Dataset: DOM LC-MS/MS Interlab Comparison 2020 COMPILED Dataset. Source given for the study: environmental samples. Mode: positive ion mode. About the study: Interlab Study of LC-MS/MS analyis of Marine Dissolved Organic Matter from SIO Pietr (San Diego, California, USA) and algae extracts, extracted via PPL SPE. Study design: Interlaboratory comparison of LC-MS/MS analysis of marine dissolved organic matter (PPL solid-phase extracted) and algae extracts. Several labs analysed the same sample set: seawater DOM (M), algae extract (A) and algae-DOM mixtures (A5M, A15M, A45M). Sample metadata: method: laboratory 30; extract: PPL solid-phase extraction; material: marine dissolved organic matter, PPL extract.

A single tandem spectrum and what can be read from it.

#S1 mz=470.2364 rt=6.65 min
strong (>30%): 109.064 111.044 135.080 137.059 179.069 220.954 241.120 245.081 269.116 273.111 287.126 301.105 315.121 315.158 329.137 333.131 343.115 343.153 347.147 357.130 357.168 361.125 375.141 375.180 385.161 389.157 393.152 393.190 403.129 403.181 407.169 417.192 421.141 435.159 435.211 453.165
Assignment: The ion is C23H36NO9+. This scan alone may not settle the call.
